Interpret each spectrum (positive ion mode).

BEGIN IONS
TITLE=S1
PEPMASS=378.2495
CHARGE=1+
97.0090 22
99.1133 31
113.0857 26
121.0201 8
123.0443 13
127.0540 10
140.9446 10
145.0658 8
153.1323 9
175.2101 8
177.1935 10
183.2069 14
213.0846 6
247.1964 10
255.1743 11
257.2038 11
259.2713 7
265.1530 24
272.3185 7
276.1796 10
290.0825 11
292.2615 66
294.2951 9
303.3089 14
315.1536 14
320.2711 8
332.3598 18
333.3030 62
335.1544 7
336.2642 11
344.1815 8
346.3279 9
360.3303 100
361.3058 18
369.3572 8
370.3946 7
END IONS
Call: Low-mass fragments fit 127.0540 C10H7+, 123.0443 C7H7O2+. It comes off at 319 s.

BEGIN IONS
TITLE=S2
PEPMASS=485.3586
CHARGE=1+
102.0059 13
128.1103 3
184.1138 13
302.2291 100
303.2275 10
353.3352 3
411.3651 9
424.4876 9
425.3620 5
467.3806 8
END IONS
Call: Composition C26H49N2O6+; not identified further. This scan alone may not settle the call. Much of the strong signal is not assigned to this ion. It comes off at 320 s.

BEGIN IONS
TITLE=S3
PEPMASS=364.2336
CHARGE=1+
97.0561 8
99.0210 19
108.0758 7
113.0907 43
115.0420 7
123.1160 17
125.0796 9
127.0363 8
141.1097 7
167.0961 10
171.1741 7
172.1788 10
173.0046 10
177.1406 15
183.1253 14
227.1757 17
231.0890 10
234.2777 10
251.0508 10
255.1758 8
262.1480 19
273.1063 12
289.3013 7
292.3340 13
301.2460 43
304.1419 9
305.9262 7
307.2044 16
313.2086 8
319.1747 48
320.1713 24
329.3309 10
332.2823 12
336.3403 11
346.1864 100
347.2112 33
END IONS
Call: Mass differences fit C2H7N to 319.1747. Low-mass fragments fit 123.1160 C9H15+. It comes off at 321 s.

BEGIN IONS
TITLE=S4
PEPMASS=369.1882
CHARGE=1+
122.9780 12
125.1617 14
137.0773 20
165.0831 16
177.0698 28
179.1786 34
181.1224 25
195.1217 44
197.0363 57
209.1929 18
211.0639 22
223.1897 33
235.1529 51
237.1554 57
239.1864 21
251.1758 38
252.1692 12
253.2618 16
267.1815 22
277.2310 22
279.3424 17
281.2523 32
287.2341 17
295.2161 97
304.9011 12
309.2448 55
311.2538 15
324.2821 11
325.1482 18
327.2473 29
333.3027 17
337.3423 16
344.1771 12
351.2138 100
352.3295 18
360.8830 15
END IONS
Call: Best ion formula, uncertain: C17H30NaO7+. This scan alone may not settle the call. Much of the strong signal is not assigned to this ion. It comes off at 334 s.

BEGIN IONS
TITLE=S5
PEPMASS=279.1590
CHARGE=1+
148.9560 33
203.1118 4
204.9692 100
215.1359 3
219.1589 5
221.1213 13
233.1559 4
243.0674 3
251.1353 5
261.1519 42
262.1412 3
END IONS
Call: Best ion formula, uncertain: C16H23O4+. Much of the strong signal is not assigned to this ion. It comes off at 337 s.

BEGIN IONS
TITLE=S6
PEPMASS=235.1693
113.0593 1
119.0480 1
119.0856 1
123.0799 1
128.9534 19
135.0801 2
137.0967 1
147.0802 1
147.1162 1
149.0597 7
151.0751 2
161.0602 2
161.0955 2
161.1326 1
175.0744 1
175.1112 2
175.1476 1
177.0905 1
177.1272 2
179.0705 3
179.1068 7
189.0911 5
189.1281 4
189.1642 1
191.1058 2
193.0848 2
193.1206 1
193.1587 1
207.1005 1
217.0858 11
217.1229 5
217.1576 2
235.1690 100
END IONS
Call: Best ion formula, uncertain: C15H23O2+. It comes off at 341 s.

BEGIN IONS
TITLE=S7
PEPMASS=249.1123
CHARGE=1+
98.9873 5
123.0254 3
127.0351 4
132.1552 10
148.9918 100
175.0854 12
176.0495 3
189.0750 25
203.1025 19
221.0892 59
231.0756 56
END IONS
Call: Composition C14H17O4+; not identified further. This scan alone may not settle the call. Much of the strong signal is not assigned to this ion. It comes off at 349 s.

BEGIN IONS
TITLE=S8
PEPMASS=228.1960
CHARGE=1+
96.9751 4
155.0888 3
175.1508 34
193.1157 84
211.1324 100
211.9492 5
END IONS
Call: Best ion formula, uncertain: C13H26NO2+. This scan alone may not settle the call. Much of the strong signal is not assigned to this ion. It comes off at 351 s.

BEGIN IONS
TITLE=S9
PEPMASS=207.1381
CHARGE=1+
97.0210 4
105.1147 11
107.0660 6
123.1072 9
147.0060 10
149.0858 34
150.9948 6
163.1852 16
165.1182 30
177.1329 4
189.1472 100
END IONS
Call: Best ion formula, uncertain: C13H19O2+. This scan alone may not settle the call. Much of the strong signal is not assigned to this ion. It comes off at 353 s.

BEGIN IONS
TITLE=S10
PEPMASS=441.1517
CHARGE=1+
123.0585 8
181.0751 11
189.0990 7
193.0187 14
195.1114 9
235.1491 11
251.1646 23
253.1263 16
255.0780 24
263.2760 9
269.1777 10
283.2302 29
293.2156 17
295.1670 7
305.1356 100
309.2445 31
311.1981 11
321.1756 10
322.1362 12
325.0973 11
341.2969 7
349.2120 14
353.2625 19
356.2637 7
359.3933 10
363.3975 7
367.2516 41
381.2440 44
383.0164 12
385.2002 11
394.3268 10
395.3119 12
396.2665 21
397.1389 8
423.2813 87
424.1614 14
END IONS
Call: Best ion formula, uncertain: C22H26NaO8+. It comes off at 358 s.

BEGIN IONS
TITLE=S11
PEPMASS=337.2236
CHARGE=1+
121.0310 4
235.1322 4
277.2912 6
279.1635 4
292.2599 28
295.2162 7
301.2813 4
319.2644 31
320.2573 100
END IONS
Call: Best ion formula, uncertain: C17H29N4O3+. This scan alone may not settle the call. Much of the strong signal is not assigned to this ion. It comes off at 364 s.

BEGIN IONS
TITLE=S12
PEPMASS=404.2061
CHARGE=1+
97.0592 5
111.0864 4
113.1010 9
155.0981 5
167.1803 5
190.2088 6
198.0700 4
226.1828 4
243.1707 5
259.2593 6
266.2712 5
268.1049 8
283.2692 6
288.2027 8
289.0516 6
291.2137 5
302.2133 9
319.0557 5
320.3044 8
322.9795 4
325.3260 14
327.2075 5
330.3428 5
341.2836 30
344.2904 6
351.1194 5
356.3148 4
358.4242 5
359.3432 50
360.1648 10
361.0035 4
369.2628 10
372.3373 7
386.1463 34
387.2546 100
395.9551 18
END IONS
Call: Best ion formula, uncertain: C22H30NO6+. This scan alone may not settle the call. Much of the strong signal is not assigned to this ion. It comes off at 380 s.

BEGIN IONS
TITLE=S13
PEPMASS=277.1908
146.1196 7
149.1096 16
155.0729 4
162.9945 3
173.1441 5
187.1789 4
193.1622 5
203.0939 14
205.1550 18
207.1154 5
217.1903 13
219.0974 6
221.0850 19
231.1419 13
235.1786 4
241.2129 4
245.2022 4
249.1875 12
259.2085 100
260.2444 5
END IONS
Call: Best ion formula, uncertain: C16H25N2O2+. Much of the strong signal is not assigned to this ion. It comes off at 382 s.

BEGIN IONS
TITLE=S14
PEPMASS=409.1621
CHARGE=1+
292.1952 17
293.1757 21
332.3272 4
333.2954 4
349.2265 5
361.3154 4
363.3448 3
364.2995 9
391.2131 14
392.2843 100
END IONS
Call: Best ion formula, uncertain: C22H26NaO6+. This ion alone may not settle the call. Much of the strong signal is not assigned to this ion. It comes off at 384 s.

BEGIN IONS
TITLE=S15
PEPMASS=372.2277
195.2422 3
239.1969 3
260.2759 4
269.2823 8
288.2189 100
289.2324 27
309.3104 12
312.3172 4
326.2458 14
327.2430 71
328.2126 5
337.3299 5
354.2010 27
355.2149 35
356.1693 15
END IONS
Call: Best ion formula, uncertain: C21H30N3O3+. This scan alone may not settle the call. Much of the strong signal is not assigned to this ion. It comes off at 387 s.

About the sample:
Species: Homo sapiens
Mass spectrometer: LTQ Orbitrap Velos
Method: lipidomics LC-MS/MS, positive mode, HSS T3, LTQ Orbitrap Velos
Time: 24 h
Treatment: mock infection (no virus)
Material: primary lung fibroblasts
Dataset: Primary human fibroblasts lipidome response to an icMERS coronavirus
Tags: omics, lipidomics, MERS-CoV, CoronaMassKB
